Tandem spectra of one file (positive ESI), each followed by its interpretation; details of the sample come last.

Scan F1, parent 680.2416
281.0810, 56 <C17H13O4+>
296.1045, 999 <C18H16O4+•>
457.1287, 59
488.1708, 131 <C25H28O10+•>
617.1665, 55
649.1923, 80
680.2341, 308 <precursor>
Annotation: Best ion formula, uncertain: C28H42NO18+. A better scan would help confirm this. Eluted at 4.2 min.

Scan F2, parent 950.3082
71.0498, 43 <C4H7O+>
85.0291, 56 <C4H5O2+>
296.1046, 318 <C18H16O4+•>
565.1136, 294 <C17H27NO20+•>
597.1404, 428 <C18H31NO21+•>
642.1979, 999 <C25H38O19+•>
804.2526, 181
950.3086, 357 <precursor>
Annotation: Best ion formula, uncertain: C40H56NO25+. Another ion of the same compound would help confirm this. Eluted at 4.2 min.

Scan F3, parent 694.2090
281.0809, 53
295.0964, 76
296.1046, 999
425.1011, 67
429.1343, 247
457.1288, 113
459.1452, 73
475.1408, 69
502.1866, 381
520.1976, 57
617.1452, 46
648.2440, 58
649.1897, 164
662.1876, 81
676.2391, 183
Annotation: Losses from the precursor: CH3NO to 649.1897. Tentative formulas, best first: C42H32NO9+, score 0.10. Eluted at 4.2 min.

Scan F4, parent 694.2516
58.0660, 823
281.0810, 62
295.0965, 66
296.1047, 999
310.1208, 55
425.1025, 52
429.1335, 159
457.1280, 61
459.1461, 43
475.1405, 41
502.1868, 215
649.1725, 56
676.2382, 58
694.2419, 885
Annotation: Low-mass fragments fit 58.0660 C3H8N+. Tentative formulas, best first: C36H40NO13+, score 0.20. Eluted at 4.2 min.

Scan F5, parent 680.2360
281.0805, 65 <C17H13O4+>
296.1046, 999 <C18H16O4+•>
457.1280, 74
488.1710, 168 <C25H28O10+•>
617.1658, 50
649.1927, 76
680.2346, 367 <precursor>
Annotation: Best ion formula, uncertain: C28H42NO18+. A better scan would help confirm this. Eluted at 4.2 min.

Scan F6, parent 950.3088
85.0291, 61 <C4H5O2+>
266.0941, 44
296.1043, 368 <C18H16O4+•>
565.1136, 338 <C17H27NO20+•>
582.1149, 57 <C17H28NO21+>
597.1404, 414 <C18H31NO21+•>
642.1975, 999
804.2488, 157 <C38H44O19+•>
950.3068, 438 <precursor>
Annotation: Best ion formula, uncertain: C40H56NO25+. Another ion of the same compound would help confirm this. Eluted at 4.2 min.

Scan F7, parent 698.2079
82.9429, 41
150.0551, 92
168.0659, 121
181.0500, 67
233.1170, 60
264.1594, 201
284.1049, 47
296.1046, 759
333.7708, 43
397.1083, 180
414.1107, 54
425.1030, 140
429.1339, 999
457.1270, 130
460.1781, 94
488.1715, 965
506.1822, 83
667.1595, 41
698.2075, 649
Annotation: Tentative formulas, best first: C34H36NO15+, score 0.65. If C34H36NO15+: fragment formulas: 506.1822 C28H28NO8+, 488.1715 C28H26NO7+, 460.1781 C27H26NO6+, 457.1270 C27H21O7+, 429.1339 C26H21O6+, 425.1030 C26H17O6+, 397.1083 C25H17O5+, 264.1594 C15H22NO3+, 233.1170 C14H17O3+, 181.0500 C9H9O4+, 168.0659 C8H10NO3+, 150.0551 C8H8NO2+. Eluted at 4.2 min.

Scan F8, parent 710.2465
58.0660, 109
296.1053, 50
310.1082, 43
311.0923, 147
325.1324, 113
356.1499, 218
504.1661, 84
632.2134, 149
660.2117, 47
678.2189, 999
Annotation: Losses from the precursor: CH4O to 678.2189. Low-mass fragments fit 58.0660 C3H8N+. Tentative formulas, best first: C36H40NO14+, score 0.15. Eluted at 4.2 min.

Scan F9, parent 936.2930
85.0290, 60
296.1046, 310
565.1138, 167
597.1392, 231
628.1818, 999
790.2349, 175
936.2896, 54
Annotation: Losses from the precursor: C6H10O4 to 790.2349. Low-mass fragments fit 85.0290 C4H5O2+. Eluted at 4.2 min.

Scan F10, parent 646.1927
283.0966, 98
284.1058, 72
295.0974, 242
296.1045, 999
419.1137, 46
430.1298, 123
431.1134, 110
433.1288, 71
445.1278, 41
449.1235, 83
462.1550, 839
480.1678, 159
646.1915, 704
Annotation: Tentative formulas, best first: C34H32NO12+, score 0.32. Eluted at 4.2 min.

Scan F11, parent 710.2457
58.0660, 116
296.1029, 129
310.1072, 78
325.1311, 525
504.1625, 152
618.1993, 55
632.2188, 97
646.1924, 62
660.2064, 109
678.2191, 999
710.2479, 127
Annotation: Losses from the precursor: CH4O to 678.2191. Low-mass fragments fit 58.0660 C3H8N+. Eluted at 4.2 min.

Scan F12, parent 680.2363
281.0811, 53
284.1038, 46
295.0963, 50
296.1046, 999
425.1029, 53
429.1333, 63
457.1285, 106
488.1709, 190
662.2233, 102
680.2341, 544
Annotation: Tentative formulas, best first: C35H38NO13+, score 0.31. Eluted at 4.2 min.

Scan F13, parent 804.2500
58.0660, 599 <C3H8N+>
85.0291, 41 <C4H5O2+>
266.0935, 120
296.1044, 970
565.1138, 549 <C17H27NO20+•>
579.1276, 57
582.1166, 113 <C17H28NO21+>
597.1404, 589 <C18H31NO21+•>
642.1971, 999 <C23H39NaO19+•>
752.2965, 45
804.2499, 489 <precursor>
Annotation: Best ion formula, uncertain: C32H47NNaO21+. Another ion of the same compound would help confirm this. Eluted at 4.2 min.

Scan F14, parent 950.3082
85.0291, 60 <C4H5O2+>
296.1047, 360 <C18H16O4+•>
565.1133, 300
582.1166, 54 <C17H28NO21+>
597.1399, 429 <C18H31NO21+•>
642.1975, 999
804.2509, 160
950.3087, 358 <precursor>
Annotation: Best ion formula, uncertain: C40H56NO25+. Another ion of the same compound would help confirm this. Eluted at 4.2 min.

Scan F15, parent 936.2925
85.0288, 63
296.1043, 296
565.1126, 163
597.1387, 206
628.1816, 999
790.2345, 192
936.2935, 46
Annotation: Losses from the precursor: C6H10O4 to 790.2345. Low-mass fragments fit 85.0288 C4H5O2+. Eluted at 4.2 min.

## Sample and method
Sample origin: Berberis aquifolium
Acquired on: Orbitrap Fusion
Study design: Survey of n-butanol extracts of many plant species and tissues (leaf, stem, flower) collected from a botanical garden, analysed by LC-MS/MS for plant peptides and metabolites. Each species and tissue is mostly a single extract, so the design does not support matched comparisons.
Setting: botanical garden, adult live plants
Material: leaf
Data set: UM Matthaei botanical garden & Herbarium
